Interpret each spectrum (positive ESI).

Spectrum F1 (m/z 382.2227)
strong (>30%): 301.143 [C18H21O4+ loss of C2H11NO2] 319.154 [C18H23O5+ loss of C2H9NO] 329.138 347.149 365.159
medium (5-30%): 161.096 [C11H13O+] 185.133 [C14H17+] 187.112 [C13H15O+] 213.128 227.143 231.138 [C15H19O2+] 241.123 255.138 [C17H19O2+] 257.154 [C17H21O2+] 259.133 273.147 [C17H21O3+] 277.143 [C16H21O4+] 283.133 [C18H19O3+ loss of C2H13NO3] 283.169 [C19H23O2+ loss of CH9NO4] 285.148 [C18H21O3+ loss of C2H11NO3] 287.130 301.179 [C19H25O3+ loss of CH7NO3] 303.160 [C18H23O4+ loss of C2H9NO2] 305.138 [C17H21O5+ loss of C3H11NO] 311.128 311.165 [C20H23O3+ loss of H9NO3] 319.118 329.175 [C20H25O4+ loss of 2 H2O + NH3] 347.114 347.187 [C20H27O5+ loss of H2O + NH3] 364.179 365.122 365.197 [C20H29O6+ loss of NH3]
weak (<5%): 145.101 [C11H13+] 189.091 [C12H13O2+] 243.139
Result: C20H32NO6+; most likely C20H28O6 as [M+NH4]+. No structure assigned. It comes off at 5.2 min.

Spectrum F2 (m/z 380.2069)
strong (>30%): 299.163 [C19H23O3+ loss of CH7NO3] 317.138 [C18H21O5+ loss of C2H9NO] 327.160 [C20H23O4+ loss of 2 H2O + NH3] 345.133 345.171 [C20H25O5+ loss of H2O + NH3] 363.144 363.182 [C20H27O6+ loss of NH3]
medium (5-30%): 123.080 [C8H11O+] 157.101 [C12H13+] 171.116 [C13H15+] 199.112 [C14H15O+] 201.090 [C13H13O2+] 203.108 [C13H15O2+] 229.122 [C15H17O2+] 239.144 [C17H19O+] 241.123 245.154 [C16H21O2+] 253.123 [C17H17O2+] 255.137 [C17H19O2+] 271.132 [C17H19O3+] 281.117 [C18H17O3+ loss of C2H13NO3] 281.153 [C19H21O2+ loss of CH9NO4] 285.147 299.128 [C18H19O4+ loss of C2H11NO2] 301.144 [C18H21O4+ loss of C2H9NO2] 303.123 [C17H19O5+ loss of C3H11NO] 303.159 [C18H23O4+ loss of C2H7NO2] 309.148 [C20H21O3+ loss of H9NO3] 316.160 317.176 [C19H25O4+ loss of CH5NO2] 327.122 334.166 [C18H24NO5+ loss of C2H6O] 344.154 362.163 362.199 380.211 [C20H30NO6+ (precursor)]
Result: C20H30NO6+; most likely C20H26O6 as [M+NH4]+. No structure assigned. It comes off at 5.3 min.

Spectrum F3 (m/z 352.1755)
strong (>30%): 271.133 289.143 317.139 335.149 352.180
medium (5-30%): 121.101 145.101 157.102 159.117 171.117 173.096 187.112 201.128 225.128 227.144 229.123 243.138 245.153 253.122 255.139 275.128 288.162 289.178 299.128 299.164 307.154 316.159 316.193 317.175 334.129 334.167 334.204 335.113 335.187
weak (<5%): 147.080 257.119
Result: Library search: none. Ranked ion formulas (unconfirmed): C18H26NO6+ 0.77. Assuming C18H26NO6+: assigned ions: 335.149 C18H23O6+, 317.139 C18H21O5+, 307.154 C17H23O5+, 299.128 C18H19O4+, 289.143 C17H21O4+, 275.128 C16H19O4+, 271.133 C17H19O3+, 255.139 C17H19O2+, 253.122 C17H17O2+, 245.153 C16H21O2+, 243.138 C16H19O2+, 229.123 C15H17O2+, 227.144 C16H19O+, 225.128 C16H17O+, 201.128 C14H17O+, 187.112 C13H15O+, 173.096 C12H13O+, 171.117 C13H15+, 159.117 C12H15+, 157.102 C12H13+, 147.080 C10H11O+, 145.101 C11H13+, 121.101 C9H13+. Neutral losses: NH3 to 335.149, H2O + NH3 to 317.139. It comes off at 5.3 min.

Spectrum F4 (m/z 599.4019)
strong (>30%): 210.149 [C12H20NO2+] 599.401 [C30H55N4O8+ (precursor)]
medium (5-30%): 100.112 [C6H14N+] 111.044 [C6H7O2+] 128.071 [C6H10NO2+] 140.071 [C7H10NO2+] 182.154 [C11H20NO+] 209.165 [C12H21N2O+] 227.176 [C12H23N2O2+] 228.159 [C12H22NO3+] 245.186 [C12H25N2O3+] 336.227 [C18H30N3O3+] 337.212 [C18H29N2O4+] 355.223 [C18H31N2O5+] 454.326 [C24H44N3O5+] 563.381 [C30H51N4O6+ loss of 2 H2O] 581.391 [C30H53N4O7+ loss of H2O]
weak (<5%): 436.317 [C24H42N3O4+] 453.341 471.353
Result: Tentatively O=C(O)CCCCCNC(=O)CCCCCNC(=O)CCCCCNC(=O)CCCCCNC(=O)CCCCC(=O)O or a related isomer (C30H54N4O8, [M+H]+). Likely class: Fatty Acyls. It comes off at 5.3 min.
Candidates for C30H54N4O8 [M+H]+, with the chance of each: O=C(O)CCCCCNC(=O)CCCCCNC(=O)CCCCCNC(=O)CCCCCNC(=O)CCCCC(=O)O, p=13% | none of these, p=87%

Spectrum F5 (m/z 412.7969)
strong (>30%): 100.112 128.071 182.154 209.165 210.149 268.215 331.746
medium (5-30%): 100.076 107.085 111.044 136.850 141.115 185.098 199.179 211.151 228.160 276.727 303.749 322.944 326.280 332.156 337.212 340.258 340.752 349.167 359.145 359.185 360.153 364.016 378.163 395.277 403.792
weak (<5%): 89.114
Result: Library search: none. Formula: undetermined. Fragments with one fitting formula: 128.071 C6H10NO2+, 111.044 C6H7O2+, 107.085 C8H11+, 100.112 C6H14N+, 100.076 C5H10NO+. It comes off at 5.4 min.

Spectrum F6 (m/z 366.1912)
strong (>30%): 285.148 303.159 313.143 330.172 331.154 348.184 349.165 366.194
medium (5-30%): 133.101 159.117 171.117 187.112 213.128 215.106 229.122 239.143 243.138 257.117 257.154 259.133 267.138 285.115 285.180 287.127 287.164 289.144 295.133 302.144 302.176 303.125 313.177 320.186 331.117 331.190 348.145 349.128
Result: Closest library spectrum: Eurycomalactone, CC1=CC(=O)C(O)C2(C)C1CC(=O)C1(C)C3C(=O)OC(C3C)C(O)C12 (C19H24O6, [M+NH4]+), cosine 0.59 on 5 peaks; too weak to name it. Ranked ion formulas (unconfirmed): C19H28NO6+ 0.90. Assuming C19H28NO6+: assigned ions: 349.165 C19H25O6+, 331.154 C19H23O5+, 320.186 C18H26NO4+, 313.143 C19H21O4+, 303.159 C18H23O4+, 302.176 C18H24NO3+, 295.133 C19H19O3+, 289.144 C17H21O4+, 287.164 C18H23O3+, 287.127 C17H19O4+, 285.148 C18H21O3+, 267.138 C18H19O2+, 259.133 C16H19O3+, 257.154 C17H21O2+, 257.117 C16H17O3+, 243.138 C16H19O2+, 239.143 C17H19O+, 229.122 C15H17O2+, 215.106 C14H15O2+, 213.128 C15H17O+, 187.112 C13H15O+, 171.117 C13H15+, 159.117 C12H15+, 133.101 C10H13+. Neutral losses: NH3 to 349.165, H2O + NH3 to 331.154. It comes off at 5.6 min.

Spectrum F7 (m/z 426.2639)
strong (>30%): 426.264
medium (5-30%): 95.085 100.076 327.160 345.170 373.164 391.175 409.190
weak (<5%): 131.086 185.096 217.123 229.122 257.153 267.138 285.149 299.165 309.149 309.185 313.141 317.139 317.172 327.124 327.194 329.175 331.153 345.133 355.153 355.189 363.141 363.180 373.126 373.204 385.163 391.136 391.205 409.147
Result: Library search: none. Formula: undetermined. Fragments with one fitting formula: 131.086 C10H11+, 100.076 C5H10NO+, 95.085 C7H11+. It comes off at 5.9 min.

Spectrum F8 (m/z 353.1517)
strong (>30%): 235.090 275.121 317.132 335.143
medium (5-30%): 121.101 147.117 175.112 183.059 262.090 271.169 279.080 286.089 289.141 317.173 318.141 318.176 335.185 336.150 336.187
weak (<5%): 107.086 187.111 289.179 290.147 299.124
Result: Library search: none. Ranked ion formulas (unconfirmed): C17H25N2O4S+ 0.22. Fragments with one fitting formula: 147.117 C11H15+, 121.101 C9H13+. It comes off at 6.6 min.

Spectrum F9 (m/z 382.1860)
strong (>30%): 273.149 [C17H21O3+] 283.169 291.159 [C17H23O4+ loss of C2H5NO3] 301.143 [C18H21O4+ loss of CH7NO3] 301.179 319.154 [C18H23O5+ loss of CH5NO2] 329.175 347.148 [C19H23O6+ loss of H2O + NH3] 347.186 365.159 [C19H25O7+ loss of NH3] 365.197 382.185 [C19H28NO7+ (precursor)]
medium (5-30%): 95.086 [C7H11+] 121.101 [C9H13+] 135.117 [C10H15+] 171.117 [C13H15+] 175.112 [C12H15O+] 177.091 [C11H13O2+] 187.112 [C13H15O+] 199.149 [C15H19+] 227.144 [C16H19O+] 241.160 [C17H21O+] 245.153 [C16H21O2+] 255.137 257.153 [C17H21O2+] 259.170 [C17H23O2+] 283.137 287.164 [C18H23O3+ loss of CH5NO4] 303.160 [C18H23O4+ loss of CH5NO3] 305.138 [C17H21O5+ loss of C2H7NO2] 305.176 [C18H25O4+ loss of CH3NO3] 311.164 319.190 329.139 [C19H21O5+ loss of 2 H2O + NH3] 337.167 365.119
Result: C19H28NO7+; most likely C19H24O7 as [M+NH4]+. No structure assigned. It comes off at 6.8 min.

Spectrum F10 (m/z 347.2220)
strong (>30%): 131.085 [C10H11+] 211.148 [C16H19+] 255.174 [C18H23O+ loss of C3H8O3] 273.184 [C18H25O2+ loss of C3H6O2] 283.168 [C19H23O2+ loss of C2H8O2] 301.180 [C19H25O3+ loss of C2H6O] 311.163 329.174 347.223 [C21H31O4+ (precursor)]
medium (5-30%): 95.086 [C7H11+] 105.070 [C8H9+] 121.101 [C9H13+] 135.117 [C10H15+] 145.101 [C11H13+] 157.101 [C12H13+] 159.118 [C12H15+] 171.117 [C13H15+] 173.096 [C12H13O+] 173.132 [C13H17+] 181.102 [C14H13+] 183.117 [C14H15+] 185.132 [C14H17+] 187.111 [C13H15O+] 199.148 [C15H19+] 213.164 [C16H21+] 217.179 [C12H25O3+] 227.144 [C16H19O+] 237.163 [C18H21+] 241.159 [C17H21O+] 245.155 [C16H21O2+] 269.154 [C18H21O2+ loss of C3H10O2] 283.203 287.165 [C18H23O3+ loss of C3H8O] 329.138 329.209 330.171
Result: Ion formula C21H31O4+; adduct and structure open. It comes off at 7.4 min.

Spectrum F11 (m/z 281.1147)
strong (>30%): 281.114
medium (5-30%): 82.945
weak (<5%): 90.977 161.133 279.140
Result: Ion formula C16H18NaO3+; adduct and structure open. This ion alone may not settle the call. It comes off at 9.2 min.

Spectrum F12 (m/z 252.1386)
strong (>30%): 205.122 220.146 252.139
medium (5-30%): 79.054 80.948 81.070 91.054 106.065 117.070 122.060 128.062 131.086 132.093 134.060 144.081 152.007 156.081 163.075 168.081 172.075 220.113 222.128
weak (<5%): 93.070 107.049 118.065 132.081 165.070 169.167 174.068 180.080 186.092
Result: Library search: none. Formula: undetermined. Fragments with one fitting formula: 156.081 C11H10N+, 144.081 C10H10N+, 132.081 C9H10N+, 131.086 C10H11+, 118.065 C8H8N+, 117.070 C9H9+, 107.049 C7H7O+, 106.065 C7H8N+, 93.070 C7H9+, 91.054 C7H7+, 81.070 C6H9+, 79.054 C6H7+. It comes off at 10.0 min.

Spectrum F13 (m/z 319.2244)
strong (>30%): 150.104 [C10H14O+•] 319.225 [C18H32NaO3+ (precursor)]
medium (5-30%): 109.101 [C8H13+] 133.065 [C9H9O+] 135.081 [C9H11O+] 149.096 [C10H13O+] 168.964 171.057 272.854
weak (<5%): 79.011 81.070 [C6H9+] 95.086 [C7H11+] 107.085 [C8H11+] 121.101 [C9H13+] 122.072 123.081 [C8H11O+] 137.096 [C9H13O+] 163.111 [C11H15O+] 200.857 213.067 237.163 265.160 301.219 306.808
Result: Best ion formula, uncertain: C18H32NaO3+. This ion alone may not settle the call. It comes off at 10.6 min.

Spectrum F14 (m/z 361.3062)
strong (>30%): 109.101 [C8H13+] 129.018 [C5H5O4+] 149.023 185.081 [C9H13O4+]
medium (5-30%): 79.054 [C6H7+] 81.070 [C6H9+] 95.086 [C7H11+] 97.101 [C7H13+] 107.086 [C8H11+] 125.096 [C8H13O+] 172.133 [C9H18NO2+] 173.117 [C9H17O3+]
weak (<5%): 77.917 118.070
Result: Best ion formula, uncertain: C19H41N2O4+. This ion alone may not settle the call. It comes off at 10.8 min.

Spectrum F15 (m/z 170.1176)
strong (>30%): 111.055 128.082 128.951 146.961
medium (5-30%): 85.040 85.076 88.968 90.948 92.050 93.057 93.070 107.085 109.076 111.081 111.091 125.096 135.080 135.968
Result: Ion formula C9H16NO2+; adduct and structure open. Some main peaks are unassigned, so the spectrum may be mixed. It comes off at 10.8 min.

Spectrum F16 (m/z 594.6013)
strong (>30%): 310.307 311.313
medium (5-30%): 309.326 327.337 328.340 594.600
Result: Ion formula C38H77N2O2+; adduct and structure open. The selected precursor is its M+1 isotope peak. It comes off at 11.5 min.

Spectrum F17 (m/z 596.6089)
strong (>30%): 281.295 [C18H37N2+] 282.279 [C18H36NO+] 309.326 [C20H41N2+] 310.310 [C20H40NO+] 565.567 [C36H73N2O2+ loss of CH5N]
medium (5-30%): 299.305 [C18H39N2O+] 327.337 [C20H43N2O+]
weak (<5%): 89.060
Result: Best ion formula, uncertain: C37H78N3O2+. It comes off at 12.6 min.
Candidates for C37H74N2O2 [M+NH4]+, with the chance of each: N-[2-(heptadecanoylamino)ethyl]octadecanamide, CCCCCCCCCCCCCCCCCC(=O)NCCNC(=O)CCCCCCCCCCCCCCCC, p=50% | none of these, p=50%

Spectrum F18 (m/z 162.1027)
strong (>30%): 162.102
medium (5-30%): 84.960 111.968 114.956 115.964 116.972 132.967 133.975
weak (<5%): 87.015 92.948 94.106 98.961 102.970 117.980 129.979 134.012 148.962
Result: Ion formula C9H12N3+; adduct and structure open. This ion alone may not settle the call. Some main peaks are unassigned, so the spectrum may be mixed. It comes off at 13.1 min.

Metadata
Source given for the study: environmental samples
Acquired on: Q Exactive
Material: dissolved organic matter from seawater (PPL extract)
Extract: solid phase extraction (PPL), methanol
Method: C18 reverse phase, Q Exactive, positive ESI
Data set: Lab ETNP 2017 and 2018
